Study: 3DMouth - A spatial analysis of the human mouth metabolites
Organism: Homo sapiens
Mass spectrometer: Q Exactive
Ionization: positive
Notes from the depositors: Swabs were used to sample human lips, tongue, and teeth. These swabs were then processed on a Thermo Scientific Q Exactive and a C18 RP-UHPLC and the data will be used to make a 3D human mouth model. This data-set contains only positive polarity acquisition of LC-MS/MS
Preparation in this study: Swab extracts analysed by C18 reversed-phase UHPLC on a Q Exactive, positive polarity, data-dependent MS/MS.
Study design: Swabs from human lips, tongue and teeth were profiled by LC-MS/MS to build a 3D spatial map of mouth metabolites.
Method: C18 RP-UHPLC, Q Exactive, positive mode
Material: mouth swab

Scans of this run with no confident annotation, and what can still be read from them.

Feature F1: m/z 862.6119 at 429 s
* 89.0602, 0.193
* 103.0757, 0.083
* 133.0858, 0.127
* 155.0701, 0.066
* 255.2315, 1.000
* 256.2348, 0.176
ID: Likely CCCCCCCCCCCCCC(=O)OCCOCCOCCOCCOCCOCCOCCOCCOCCOCCOCCOCCOCCOCCO or a close isomer (C42H84O16, [M+NH4]+). Class: Fatty Acyls. Estimated probability 0.76.
Possible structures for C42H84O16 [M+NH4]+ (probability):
- CCCCCCCCCCCCCC(=O)OCCOCCOCCOCCOCCOCCOCCOCCOCCOCCOCCOCCOCCOCCO: 0.76
- none of these: 0.24
Peak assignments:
- 89.0602: C4H9O2+
- 103.0757: C5H11O2+
- 133.0858: C6H13O3+
- 255.2315: C16H31O2+

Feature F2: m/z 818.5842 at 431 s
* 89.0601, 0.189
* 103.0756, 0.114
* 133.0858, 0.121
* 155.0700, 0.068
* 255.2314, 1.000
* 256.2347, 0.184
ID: Likely CCCCCCCCCCCCCC(=O)OCCOCCOCCOCCOCCOCCOCCOCCOCCOCCOCCOCCOCCO or a close isomer (C40H80O15, [M+NH4]+). Class: Fatty Acyls. Estimated probability 0.77.
Possible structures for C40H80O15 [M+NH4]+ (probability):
- CCCCCCCCCCCCCC(=O)OCCOCCOCCOCCOCCOCCOCCOCCOCCOCCOCCOCCOCCO: 0.77
- none of these: 0.23
Peak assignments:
- 89.0601: C4H9O2+
- 103.0756: C5H11O2+
- 133.0858: C6H13O3+
- 255.2314: C16H31O2+

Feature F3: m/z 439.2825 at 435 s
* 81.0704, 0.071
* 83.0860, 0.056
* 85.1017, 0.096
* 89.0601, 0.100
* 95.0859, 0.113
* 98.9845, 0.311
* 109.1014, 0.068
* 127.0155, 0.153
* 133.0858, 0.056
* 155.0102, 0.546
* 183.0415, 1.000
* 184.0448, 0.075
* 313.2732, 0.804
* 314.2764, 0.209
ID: Tentatively CCCCCCCCCCCCCCCC(=O)OCC(O)COP(=O)(O)OCC or a related isomer (C21H43O7P, [M+H]+). Class: Glycerophospholipids. Estimated probability 0.67.
Possible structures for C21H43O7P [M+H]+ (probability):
- CCCCCCCCCCCCCCCC(=O)OCC(O)COP(=O)(O)OCC: 0.67
- CCCCCCCCCCCCCCCC(=O)OCC(O)COP(=O)(OC)OC: 0.07
- none of these: 0.26
Peak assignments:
- 81.0704: C6H9+
- 83.0860: C6H11+
- 85.1017: C6H13+
- 89.0601: C4H9O2+
- 95.0859: C7H11+
- 98.9845: H4O4P+
- 109.1014: C8H13+
- 127.0155: C2H8O4P+
- 133.0858: C6H13O3+
- 155.0102: C3H8O5P+
- 183.0415: C5H12O5P+
- 313.2732: C19H37O3+ loss of C2H7O4P

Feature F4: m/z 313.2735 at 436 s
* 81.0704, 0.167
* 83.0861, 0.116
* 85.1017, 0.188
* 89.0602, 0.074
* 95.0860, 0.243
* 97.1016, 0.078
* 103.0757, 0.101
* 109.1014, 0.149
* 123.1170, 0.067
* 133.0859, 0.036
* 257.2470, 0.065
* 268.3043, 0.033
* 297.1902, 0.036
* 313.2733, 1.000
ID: Likely the lipid MG 16:0 (C19H38O4, [M+H-H2O]+). Estimated probability 0.84.
Peak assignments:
- 81.0704: C6H9+
- 83.0861: C6H11+
- 85.1017: C6H13+
- 95.0860: C7H11+
- 97.1016: C7H13+
- 103.0757: C5H11O2+
- 109.1014: C8H13+
- 123.1170: C9H15+ loss of C10H22O3
- 257.2470: C16H33O2+ loss of C3H4O
- 313.2733: C19H37O3+ precursor

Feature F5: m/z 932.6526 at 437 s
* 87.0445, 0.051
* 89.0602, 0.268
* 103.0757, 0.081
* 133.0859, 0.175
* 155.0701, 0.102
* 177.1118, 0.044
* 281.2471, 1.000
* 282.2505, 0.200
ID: Small ions: 103.0757 C5H11O2+, 89.0602 C4H9O2+, 87.0445 C4H7O2+. Possible markers: 89.0602 (polyethylene glycol unit).

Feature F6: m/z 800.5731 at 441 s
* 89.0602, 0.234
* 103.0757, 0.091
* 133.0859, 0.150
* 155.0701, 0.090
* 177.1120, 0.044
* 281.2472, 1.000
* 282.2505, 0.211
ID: C40H82NO14+; most likely C40H78O14 as [M+NH4]+. No structure assigned. Class: Fatty Acyls. Estimated probability 0.88.
Possible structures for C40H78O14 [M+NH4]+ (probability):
- CCCCCCC=CCCCCCCCC(=O)OCCOCCOCCOCCOCCOCCOCCOCCOCCOCCOCCOCCO (in silico): 0.13
- CCCCCCC(O)CC=CCCCCCCCC(=O)OCCOCCOCCOCCOCCOCCOCCOCCOCCOCCOCCO (in silico): 0.04
- none of these: 0.83
Peak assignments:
- 89.0602: C4H9O2+
- 103.0757: C5H11O2+
- 133.0859: C6H13O3+
- 177.1120: C8H17O4+
- 281.2472: C18H33O2+

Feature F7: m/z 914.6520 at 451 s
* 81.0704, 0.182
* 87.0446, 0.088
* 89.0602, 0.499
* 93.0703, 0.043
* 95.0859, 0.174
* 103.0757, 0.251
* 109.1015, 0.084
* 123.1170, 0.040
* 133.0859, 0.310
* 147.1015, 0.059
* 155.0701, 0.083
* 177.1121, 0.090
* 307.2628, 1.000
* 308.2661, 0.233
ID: Small ions: 109.1015 C8H13+, 103.0757 C5H11O2+, 95.0859 C7H11+, 89.0602 C4H9O2+, 87.0446 C4H7O2+, 81.0704 C6H9+. Possible markers: 89.0602 (polyethylene glycol unit).

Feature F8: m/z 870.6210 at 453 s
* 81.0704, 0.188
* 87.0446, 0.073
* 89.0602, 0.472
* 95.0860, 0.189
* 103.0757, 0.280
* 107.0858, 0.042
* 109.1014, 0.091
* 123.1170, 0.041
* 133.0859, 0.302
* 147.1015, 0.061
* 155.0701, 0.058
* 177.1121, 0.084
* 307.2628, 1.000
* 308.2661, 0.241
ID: Small ions: 109.1014 C8H13+, 103.0757 C5H11O2+, 95.0860 C7H11+, 89.0602 C4H9O2+, 87.0446 C4H7O2+, 81.0704 C6H9+. Possible markers: 89.0602 (polyethylene glycol unit).

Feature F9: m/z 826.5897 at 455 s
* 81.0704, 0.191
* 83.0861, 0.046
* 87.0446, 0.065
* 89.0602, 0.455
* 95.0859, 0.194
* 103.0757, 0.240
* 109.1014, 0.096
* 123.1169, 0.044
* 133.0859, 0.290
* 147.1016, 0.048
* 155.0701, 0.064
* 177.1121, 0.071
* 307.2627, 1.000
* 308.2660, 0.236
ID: C42H84NO14+; most likely C42H80O14 as [M+NH4]+. No structure assigned. Estimated probability 0.77.
Possible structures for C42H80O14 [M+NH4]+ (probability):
- CCCCCC=CCC=CCCCCCCCC(=O)OCCOCCOCCOCCOCCOCCOCCOCCOCCOCCOCCOCCO (in silico): 0.18
- none of these: 0.82
Peak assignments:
- 81.0704: C6H9+
- 83.0861: C6H11+
- 87.0446: C4H7O2+
- 89.0602: C4H9O2+
- 95.0859: C7H11+
- 103.0757: C5H11O2+
- 109.1014: C8H13+
- 123.1169: C9H15+
- 133.0859: C6H13O3+
- 147.1016: C7H15O3+
- 177.1121: C8H17O4+
- 307.2627: C20H35O2+

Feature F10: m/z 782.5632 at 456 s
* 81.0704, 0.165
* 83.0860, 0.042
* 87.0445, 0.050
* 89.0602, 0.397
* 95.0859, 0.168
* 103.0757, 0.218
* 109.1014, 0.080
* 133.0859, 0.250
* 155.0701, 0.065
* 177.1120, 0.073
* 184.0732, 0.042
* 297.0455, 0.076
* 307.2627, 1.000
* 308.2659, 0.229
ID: C40H80NO13+; most likely C40H76O13 as [M+NH4]+. No structure assigned. Estimated probability 0.77.
Possible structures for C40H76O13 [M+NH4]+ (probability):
- CCCCCC=CCC=CCCCCCCCC(=O)OCCOCCOCCOCCOCCOCCOCCOCCOCCOCCOCCO (in silico): 0.20
- none of these: 0.80
Peak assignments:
- 81.0704: C6H9+
- 83.0860: C6H11+
- 87.0445: C4H7O2+
- 89.0602: C4H9O2+
- 95.0859: C7H11+
- 103.0757: C5H11O2+
- 109.1014: C8H13+
- 133.0859: C6H13O3+
- 177.1120: C8H17O4+
- 297.0455: C9H13O11+
- 307.2627: C20H35O2+

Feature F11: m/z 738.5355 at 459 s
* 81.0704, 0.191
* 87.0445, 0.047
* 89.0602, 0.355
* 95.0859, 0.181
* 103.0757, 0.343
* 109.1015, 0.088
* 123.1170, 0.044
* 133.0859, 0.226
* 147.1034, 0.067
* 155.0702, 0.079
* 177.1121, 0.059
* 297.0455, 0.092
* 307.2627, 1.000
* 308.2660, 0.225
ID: Tentatively CCCCCC=CCC=CCCCCCCCC(=O)OCCOCCOCCOCCOCCOCCOCCOCCOCCOCCO or a related isomer (C38H72O12, [M+NH4]+). Estimated probability 0.67.
Possible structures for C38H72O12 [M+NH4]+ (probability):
- CCCCCC=CCC=CCCCCCCCC(=O)OCCOCCOCCOCCOCCOCCOCCOCCOCCOCCO: 0.67
- none of these: 0.33
Peak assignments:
- 81.0704: C6H9+
- 87.0445: C4H7O2+
- 89.0602: C4H9O2+
- 95.0859: C7H11+
- 103.0757: C5H11O2+
- 109.1015: C8H13+
- 123.1170: C9H15+
- 133.0859: C6H13O3+
- 177.1121: C8H17O4+
- 297.0455: C9H13O11+
- 307.2627: C20H35O2+

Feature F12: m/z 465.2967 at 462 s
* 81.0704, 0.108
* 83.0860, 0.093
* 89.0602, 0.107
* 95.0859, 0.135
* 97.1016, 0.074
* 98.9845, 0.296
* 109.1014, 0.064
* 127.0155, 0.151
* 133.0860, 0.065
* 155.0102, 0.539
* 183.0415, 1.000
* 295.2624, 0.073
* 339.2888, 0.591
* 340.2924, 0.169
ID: Tentatively CCCCCCCCC=CCCCCCCCC(=O)OCC(O)COP(=O)(O)OCC or a related isomer (C23H45O7P, [M+H]+). Class: Glycerophospholipids. Estimated probability 0.51.
Possible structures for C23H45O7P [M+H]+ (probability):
- CCCCCCCCC=CCCCCCCCC(=O)OCC(O)COP(=O)(O)OCC: 0.51
- CCCCCCCCC=CCCCCCCCC(=O)OCC(O)COP(=O)(OC)OC: 0.10
- none of these: 0.39
Peak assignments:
- 81.0704: C6H9+
- 83.0860: C6H11+
- 89.0602: C4H9O2+
- 95.0859: C7H11+
- 97.1016: C7H13+
- 98.9845: H4O4P+
- 109.1014: C8H13+
- 127.0155: C2H8O4P+
- 133.0860: C6H13O3+
- 155.0102: C3H8O5P+
- 183.0415: C5H12O5P+
- 295.2624: C19H35O2+ loss of C4H11O5P
- 339.2888: C21H39O3+ loss of C2H7O4P

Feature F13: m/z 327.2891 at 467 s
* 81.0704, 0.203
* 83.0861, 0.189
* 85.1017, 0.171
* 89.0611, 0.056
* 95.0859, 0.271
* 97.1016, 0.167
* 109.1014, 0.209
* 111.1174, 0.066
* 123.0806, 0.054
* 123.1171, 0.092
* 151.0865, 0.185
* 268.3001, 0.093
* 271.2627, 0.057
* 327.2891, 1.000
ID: Tentatively the lipid MG 17:0 (C20H40O4, [M+H-H2O]+). Estimated probability 0.60.
Peak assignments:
- 81.0704: C6H9+
- 83.0861: C6H11+
- 85.1017: C6H13+
- 95.0859: C7H11+
- 97.1016: C7H13+
- 109.1014: C8H13+
- 111.1174: C8H15+
- 123.0806: C8H11O+
- 123.1171: C9H15+
- 271.2627: C17H35O2+ loss of C3H4O
- 327.2891: C20H39O3+ precursor

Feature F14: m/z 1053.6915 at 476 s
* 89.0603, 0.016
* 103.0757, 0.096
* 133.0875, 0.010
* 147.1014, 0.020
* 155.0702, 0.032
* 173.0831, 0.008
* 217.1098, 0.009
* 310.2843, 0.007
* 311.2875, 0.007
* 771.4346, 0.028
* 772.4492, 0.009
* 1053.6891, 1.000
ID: Small ions: 103.0757 C5H11O2+, 89.0603 C4H9O2+. Possible markers: 89.0603 (polyethylene glycol unit).

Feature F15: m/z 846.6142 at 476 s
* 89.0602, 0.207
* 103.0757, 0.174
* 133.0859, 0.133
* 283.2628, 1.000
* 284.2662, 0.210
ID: Likely CCCCCCCCCCCCCCCC(=O)OCCOCCOCCOCCOCCOCCOCCOCCOCCOCCOCCOCCOCCO or a close isomer (C42H84O15, [M+NH4]+). Class: Fatty Acyls. Estimated probability 0.73.
Possible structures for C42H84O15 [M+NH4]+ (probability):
- CCCCCCCCCCCCCCCC(=O)OCCOCCOCCOCCOCCOCCOCCOCCOCCOCCOCCOCCOCCO: 0.73
- none of these: 0.27
Peak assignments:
- 89.0602: C4H9O2+
- 103.0757: C5H11O2+
- 133.0859: C6H13O3+
- 283.2628: C18H35O2+

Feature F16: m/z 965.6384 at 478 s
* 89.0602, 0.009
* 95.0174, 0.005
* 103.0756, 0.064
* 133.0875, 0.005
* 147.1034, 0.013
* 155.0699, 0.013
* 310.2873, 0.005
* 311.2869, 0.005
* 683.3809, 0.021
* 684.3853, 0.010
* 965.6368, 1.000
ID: Small ions: 103.0756 C5H11O2+, 89.0602 C4H9O2+.

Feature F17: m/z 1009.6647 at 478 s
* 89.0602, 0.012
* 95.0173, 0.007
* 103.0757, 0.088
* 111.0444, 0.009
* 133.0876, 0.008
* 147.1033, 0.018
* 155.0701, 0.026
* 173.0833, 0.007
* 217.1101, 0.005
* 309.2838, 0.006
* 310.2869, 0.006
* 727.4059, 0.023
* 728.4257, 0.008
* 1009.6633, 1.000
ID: Small ions: 111.0444 C6H7O2+, 103.0757 C5H11O2+, 89.0602 C4H9O2+.

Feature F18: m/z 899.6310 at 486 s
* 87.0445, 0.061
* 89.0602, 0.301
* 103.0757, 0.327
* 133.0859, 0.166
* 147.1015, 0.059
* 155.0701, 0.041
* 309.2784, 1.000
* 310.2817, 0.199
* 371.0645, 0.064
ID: Tentative composition C46H91O16+. This ion alone may not settle the call. Estimated probability 0.85.
Peak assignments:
- 87.0445: C4H7O2+
- 89.0602: C4H9O2+
- 103.0757: C5H11O2+
- 133.0859: C6H13O3+
- 147.1015: C7H15O3+
- 309.2784: C20H37O2+

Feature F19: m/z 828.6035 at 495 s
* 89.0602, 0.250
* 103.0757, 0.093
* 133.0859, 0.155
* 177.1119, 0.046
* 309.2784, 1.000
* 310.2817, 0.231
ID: Tentatively CCCCCCCCC=CCCCCCCCC(=O)OCCOCCOCCOCCOCCOCCOCCOCCOCCOCCOCCOCCO or a related isomer (C42H82O14, [M+NH4]+). Estimated probability 0.68.
Possible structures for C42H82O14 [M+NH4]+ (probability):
- CCCCCCCCC=CCCCCCCCC(=O)OCCOCCOCCOCCOCCOCCOCCOCCOCCOCCOCCOCCO: 0.68
- none of these: 0.32
Peak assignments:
- 89.0602: C4H9O2+
- 103.0757: C5H11O2+
- 133.0859: C6H13O3+
- 177.1119: C8H17O4+
- 309.2784: C20H37O2+

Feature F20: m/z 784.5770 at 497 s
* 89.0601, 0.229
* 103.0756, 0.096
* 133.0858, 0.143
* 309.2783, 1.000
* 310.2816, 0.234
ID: C40H82NO13+; most likely C40H78O13 as [M+NH4]+. No structure assigned. Estimated probability 0.80.
Possible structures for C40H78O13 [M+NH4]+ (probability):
- CCCCCCCCC=CCCCCCCCC(=O)OCCOCCOCCOCCOCCOCCOCCOCCOCCOCCOCCO (in silico): 0.11
- none of these: 0.89
Peak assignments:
- 89.0601: C4H9O2+
- 103.0756: C5H11O2+
- 133.0858: C6H13O3+
- 309.2783: C20H37O2+

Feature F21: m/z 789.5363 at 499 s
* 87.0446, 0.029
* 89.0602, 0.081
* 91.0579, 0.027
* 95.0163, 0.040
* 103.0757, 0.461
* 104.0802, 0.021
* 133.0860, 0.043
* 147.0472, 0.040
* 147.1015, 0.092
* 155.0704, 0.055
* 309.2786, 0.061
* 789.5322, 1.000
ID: Tentative composition C40H78NaO13+. This ion alone may not settle the call. Estimated probability 0.69.
Peak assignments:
- 87.0446: C4H7O2+
- 89.0602: C4H9O2+
- 103.0757: C5H11O2+
- 133.0860: C6H13O3+
- 147.1015: C7H15O3+
- 789.5322: C40H78NaO13+ precursor

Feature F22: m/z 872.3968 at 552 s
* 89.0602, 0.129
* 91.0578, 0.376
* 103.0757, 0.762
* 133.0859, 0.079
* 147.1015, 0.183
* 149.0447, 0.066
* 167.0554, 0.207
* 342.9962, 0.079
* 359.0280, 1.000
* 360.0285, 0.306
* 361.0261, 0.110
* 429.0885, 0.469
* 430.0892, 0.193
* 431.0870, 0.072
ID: Small ions: 103.0757 C5H11O2+, 89.0602 C4H9O2+.

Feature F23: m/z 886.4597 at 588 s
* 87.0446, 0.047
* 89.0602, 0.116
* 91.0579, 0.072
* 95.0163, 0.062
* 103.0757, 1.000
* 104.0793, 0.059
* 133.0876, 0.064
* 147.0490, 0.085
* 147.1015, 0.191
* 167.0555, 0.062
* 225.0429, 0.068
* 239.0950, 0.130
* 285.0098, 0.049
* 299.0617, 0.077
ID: Small ions: 103.0757 C5H11O2+, 89.0602 C4H9O2+.

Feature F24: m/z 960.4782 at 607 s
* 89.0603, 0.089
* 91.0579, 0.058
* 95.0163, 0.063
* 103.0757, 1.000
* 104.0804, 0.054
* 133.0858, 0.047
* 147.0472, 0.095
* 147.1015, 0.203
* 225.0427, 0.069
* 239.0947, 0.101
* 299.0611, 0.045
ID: Small ions: 103.0757 C5H11O2+, 89.0603 C4H9O2+.

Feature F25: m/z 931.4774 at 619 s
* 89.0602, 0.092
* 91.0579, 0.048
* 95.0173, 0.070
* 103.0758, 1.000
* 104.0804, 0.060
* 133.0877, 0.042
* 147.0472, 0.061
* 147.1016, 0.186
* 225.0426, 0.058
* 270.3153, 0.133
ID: Small ions: 103.0758 C5H11O2+, 89.0602 C4H9O2+.

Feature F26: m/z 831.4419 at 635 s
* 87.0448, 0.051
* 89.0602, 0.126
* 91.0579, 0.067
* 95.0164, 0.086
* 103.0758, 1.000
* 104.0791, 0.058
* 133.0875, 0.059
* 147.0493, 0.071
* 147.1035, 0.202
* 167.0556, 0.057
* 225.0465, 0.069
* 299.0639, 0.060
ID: Small ions: 103.0758 C5H11O2+, 89.0602 C4H9O2+, 87.0448 C4H7O2+.

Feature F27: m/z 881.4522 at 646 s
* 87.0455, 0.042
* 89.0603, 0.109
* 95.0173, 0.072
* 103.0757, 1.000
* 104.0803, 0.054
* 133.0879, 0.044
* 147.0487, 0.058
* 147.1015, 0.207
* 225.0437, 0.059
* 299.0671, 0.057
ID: Small ions: 103.0757 C5H11O2+, 89.0603 C4H9O2+.

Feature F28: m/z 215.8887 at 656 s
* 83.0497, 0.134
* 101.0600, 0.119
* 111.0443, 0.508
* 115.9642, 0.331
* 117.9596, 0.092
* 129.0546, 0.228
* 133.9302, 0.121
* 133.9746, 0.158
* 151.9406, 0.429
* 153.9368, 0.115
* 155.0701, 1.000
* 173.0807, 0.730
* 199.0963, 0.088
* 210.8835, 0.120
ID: No annotation.
